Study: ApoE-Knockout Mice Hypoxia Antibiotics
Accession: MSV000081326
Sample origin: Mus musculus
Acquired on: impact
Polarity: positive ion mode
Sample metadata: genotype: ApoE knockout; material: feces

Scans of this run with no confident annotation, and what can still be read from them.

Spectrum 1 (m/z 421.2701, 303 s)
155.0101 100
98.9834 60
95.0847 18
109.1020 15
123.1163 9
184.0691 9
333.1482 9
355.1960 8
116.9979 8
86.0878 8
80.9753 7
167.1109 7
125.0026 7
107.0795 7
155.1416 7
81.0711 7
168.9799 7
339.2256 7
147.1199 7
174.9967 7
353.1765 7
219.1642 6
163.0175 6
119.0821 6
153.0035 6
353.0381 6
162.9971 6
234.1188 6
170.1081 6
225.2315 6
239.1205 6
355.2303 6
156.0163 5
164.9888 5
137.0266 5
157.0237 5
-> Ion formula probably C21H42O6P+. (p = 0.76).
Peak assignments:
95.0847: C7H11+
98.9834: H4O4P+
109.1020: C8H13+
123.1163: C9H15+
155.0101: C3H8O5P+

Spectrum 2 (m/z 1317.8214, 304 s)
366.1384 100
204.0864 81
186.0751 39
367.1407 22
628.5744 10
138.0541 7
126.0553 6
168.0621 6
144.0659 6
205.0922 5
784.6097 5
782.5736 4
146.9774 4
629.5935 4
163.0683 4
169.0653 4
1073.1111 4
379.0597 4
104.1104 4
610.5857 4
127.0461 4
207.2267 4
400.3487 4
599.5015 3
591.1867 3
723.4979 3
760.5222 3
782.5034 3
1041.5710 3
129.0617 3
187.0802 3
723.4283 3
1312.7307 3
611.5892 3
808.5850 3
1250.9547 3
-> Ion formula probably C65H117N6O21+. Class: Carboxylic acids and derivatives. (p = 0.80).
Peak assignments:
126.0553: C6H8NO2+
138.0541: C7H8NO2+
144.0659: C6H10NO3+
168.0621: C3H10N3O5+
169.0653: C12H9O+
186.0751: C8H12NO4+
204.0864: C8H14NO5+
366.1384: C14H24NO10+

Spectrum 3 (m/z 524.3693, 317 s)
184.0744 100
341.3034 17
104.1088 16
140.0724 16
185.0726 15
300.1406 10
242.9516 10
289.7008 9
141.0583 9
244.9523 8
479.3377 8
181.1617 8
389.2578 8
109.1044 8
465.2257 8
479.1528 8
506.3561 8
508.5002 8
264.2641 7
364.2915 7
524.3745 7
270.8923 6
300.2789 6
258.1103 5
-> The ion is C26H55NO7P+.

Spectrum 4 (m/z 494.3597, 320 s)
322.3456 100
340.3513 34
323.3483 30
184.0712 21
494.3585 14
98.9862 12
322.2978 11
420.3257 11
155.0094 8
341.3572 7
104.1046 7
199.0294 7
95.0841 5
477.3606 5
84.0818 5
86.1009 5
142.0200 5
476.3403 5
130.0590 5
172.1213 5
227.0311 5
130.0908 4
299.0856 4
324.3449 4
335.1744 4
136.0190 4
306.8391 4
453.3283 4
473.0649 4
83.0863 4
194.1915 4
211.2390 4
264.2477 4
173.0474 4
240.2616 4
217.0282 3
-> The ion is C25H53NO6P+. A better scan would help confirm this. (p = 0.96).
Peak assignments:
155.0094: C3H8O5P+
322.3456: C22H44N+
494.3585: C25H53NO6P+ precursor

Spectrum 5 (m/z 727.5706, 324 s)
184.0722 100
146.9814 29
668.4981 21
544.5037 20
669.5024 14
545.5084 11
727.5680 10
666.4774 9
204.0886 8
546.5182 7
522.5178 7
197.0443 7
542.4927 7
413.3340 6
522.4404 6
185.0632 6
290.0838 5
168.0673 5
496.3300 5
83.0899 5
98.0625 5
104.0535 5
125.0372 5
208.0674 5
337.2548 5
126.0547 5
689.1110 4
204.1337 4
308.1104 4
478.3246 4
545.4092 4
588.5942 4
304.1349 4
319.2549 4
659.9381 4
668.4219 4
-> Ion formula probably C39H81N2NaO6P+. (p = 0.59).
Peak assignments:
126.0547: C6H8NO2+
146.9814: C2H5NaO4P+
478.3246: C22H50NNaO6P+
542.4927: C36H64NO2+
544.5037: C34H67NNaO2+
545.4092: C29H58N2O5P+
668.4981: C36H72NNaO6P+
727.5680: C39H81N2NaO6P+ precursor

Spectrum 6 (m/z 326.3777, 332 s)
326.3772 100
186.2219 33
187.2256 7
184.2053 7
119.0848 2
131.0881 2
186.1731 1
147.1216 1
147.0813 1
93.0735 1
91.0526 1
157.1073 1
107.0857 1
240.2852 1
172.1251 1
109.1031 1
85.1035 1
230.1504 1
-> [M]+ of C22H48N; a weak lead is Didecyl-dimethylammonium, CCCCCCCCCC[N+](C)(C)CCCCCCCCCC or something close to it. Class: Organonitrogen compounds. (p = 0.58).
Peak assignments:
184.2053: C12H26N+
186.2219: C12H28N+
326.3772: C22H48N+ precursor
Ranked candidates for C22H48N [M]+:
Didecyl-dimethylammonium, CCCCCCCCCC[N+](C)(C)CCCCCCCCCC, p=58%
none of these, p=42%

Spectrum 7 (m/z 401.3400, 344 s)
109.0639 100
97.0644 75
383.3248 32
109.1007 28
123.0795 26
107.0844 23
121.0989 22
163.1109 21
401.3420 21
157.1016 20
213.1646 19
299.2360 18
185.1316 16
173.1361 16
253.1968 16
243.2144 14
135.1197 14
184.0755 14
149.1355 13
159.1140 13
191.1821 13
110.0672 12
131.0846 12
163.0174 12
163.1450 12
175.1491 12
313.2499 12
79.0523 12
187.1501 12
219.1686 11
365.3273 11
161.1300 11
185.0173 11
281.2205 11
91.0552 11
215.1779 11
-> The ion is C27H45O2+.

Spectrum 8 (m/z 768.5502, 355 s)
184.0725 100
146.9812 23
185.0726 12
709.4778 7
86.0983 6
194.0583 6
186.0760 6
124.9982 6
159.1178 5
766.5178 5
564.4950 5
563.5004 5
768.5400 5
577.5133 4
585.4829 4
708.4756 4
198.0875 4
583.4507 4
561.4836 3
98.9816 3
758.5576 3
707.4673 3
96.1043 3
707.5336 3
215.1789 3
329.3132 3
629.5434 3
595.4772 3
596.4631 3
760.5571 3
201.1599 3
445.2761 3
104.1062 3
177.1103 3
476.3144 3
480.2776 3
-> C43H79NO8P+; most likely C43H78NO8P as [M+H]+. No structure assigned. Class: Glycerophospholipids. (p = 0.85).
Peak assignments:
184.0725: C5H15NO4P+
194.0583: C6H13NO4P+
563.5004: C36H67O4+
709.4778: C40H70O8P+

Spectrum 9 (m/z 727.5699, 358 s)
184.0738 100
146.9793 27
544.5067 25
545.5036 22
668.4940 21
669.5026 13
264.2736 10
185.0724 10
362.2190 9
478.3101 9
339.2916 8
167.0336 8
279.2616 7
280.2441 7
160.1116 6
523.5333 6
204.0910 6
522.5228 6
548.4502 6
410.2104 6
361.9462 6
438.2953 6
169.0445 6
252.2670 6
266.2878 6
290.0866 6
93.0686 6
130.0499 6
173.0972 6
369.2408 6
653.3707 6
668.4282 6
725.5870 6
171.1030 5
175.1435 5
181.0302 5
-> Tentatively the lipid SM 36:3;O2 (C41H79N2O6P, [M+H]+). A better scan would help confirm this. (p = 0.54).
Peak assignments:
130.0499: C5H8NO3+
160.1116: C11H14N+
175.1435: C8H19N2O2+
184.0738: C5H15NO4P+
438.2953: C21H45NO6P+
522.5228: C34H68NO2+
544.5067: C36H66NO2+

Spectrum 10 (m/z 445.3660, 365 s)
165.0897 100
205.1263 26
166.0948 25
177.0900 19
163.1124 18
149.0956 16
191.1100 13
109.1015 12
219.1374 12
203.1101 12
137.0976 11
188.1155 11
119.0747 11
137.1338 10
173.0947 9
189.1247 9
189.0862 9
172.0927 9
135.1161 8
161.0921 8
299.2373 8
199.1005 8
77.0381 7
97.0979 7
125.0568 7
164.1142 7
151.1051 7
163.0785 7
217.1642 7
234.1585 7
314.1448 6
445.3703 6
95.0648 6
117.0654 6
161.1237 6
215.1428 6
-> Ion formula probably C29H49O3+.

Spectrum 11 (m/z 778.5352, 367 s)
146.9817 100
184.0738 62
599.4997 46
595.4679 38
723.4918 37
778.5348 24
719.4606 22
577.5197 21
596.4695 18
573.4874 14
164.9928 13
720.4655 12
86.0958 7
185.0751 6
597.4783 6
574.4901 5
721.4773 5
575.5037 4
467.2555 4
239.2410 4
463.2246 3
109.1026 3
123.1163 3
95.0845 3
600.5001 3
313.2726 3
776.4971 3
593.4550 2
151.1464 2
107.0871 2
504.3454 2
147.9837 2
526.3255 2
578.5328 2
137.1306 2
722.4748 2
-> The ion is C44H77NO8P+. Class: Glycerophospholipids. A better scan would help confirm this. (p = 0.91).
Peak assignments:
86.0958: C5H12N+
184.0738: C5H15NO4P+
467.2555: C25H40O6P+
573.4874: C37H65O4+
575.5037: C37H67O4+
577.5197: C37H69O4+
595.4679: C32H68O7P+
719.4606: C41H68O8P+
721.4773: C41H70O8P+
723.4918: C41H72O8P+
778.5348: C44H77NO8P+ precursor

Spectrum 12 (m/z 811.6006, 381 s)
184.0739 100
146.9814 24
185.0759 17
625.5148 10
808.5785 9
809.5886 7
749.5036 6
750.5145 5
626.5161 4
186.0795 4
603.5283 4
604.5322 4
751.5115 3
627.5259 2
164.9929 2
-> Likely the lipid PC 38:4 (C46H84NO8P, [M+H]+). What was isolated is the M+1 isotope of that ion. (p = 0.73)

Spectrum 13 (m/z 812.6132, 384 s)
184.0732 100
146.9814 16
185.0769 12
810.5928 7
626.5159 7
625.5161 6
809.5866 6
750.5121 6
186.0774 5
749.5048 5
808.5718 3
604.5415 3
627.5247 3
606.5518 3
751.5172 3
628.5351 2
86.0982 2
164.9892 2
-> C46H87NO8P+; most likely C46H86NO8P as [M+H]+. No structure assigned. Class: Glycerophospholipids. A better scan would help confirm this. (p = 0.91).
Peak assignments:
184.0732: C5H15NO4P+
625.5161: C34H74O7P+

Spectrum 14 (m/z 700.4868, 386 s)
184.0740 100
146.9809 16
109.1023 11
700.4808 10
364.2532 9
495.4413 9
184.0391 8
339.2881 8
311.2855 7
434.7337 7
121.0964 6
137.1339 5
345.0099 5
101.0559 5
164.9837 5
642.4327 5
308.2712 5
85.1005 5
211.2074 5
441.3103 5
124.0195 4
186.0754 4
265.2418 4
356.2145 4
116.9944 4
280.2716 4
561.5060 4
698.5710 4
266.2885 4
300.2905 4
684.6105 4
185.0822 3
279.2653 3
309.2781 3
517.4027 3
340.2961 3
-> Ion formula probably C36H72NNaO8P+. Class: Glycerophospholipids. (p = 0.89).
Peak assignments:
85.1005: C6H13+
146.9809: C2H5NaO4P+
184.0391: C11H6NO2+
186.0754: C8H12NO4+
339.2881: C21H39O3+
495.4413: C31H59O4+
700.4808: C36H72NNaO8P+ precursor

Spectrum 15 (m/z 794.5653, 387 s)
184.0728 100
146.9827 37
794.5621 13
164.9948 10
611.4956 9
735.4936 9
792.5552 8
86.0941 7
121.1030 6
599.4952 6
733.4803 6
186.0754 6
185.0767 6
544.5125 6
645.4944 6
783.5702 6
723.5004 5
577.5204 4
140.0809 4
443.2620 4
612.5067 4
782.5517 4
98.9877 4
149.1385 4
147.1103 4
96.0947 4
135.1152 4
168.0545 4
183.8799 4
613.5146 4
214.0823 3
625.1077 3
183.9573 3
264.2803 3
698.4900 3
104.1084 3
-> C45H81NO8P+; most likely C45H80NO8P as [M+H]+. No structure assigned. (p = 0.76).
Peak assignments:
164.9948: C4H6O5P+
184.0728: C5H15NO4P+
735.4936: C42H72O8P+

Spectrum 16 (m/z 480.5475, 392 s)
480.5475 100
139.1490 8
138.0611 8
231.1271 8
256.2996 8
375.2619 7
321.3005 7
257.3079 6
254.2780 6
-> Ion formula probably C33H70N+. A better scan would help confirm this.
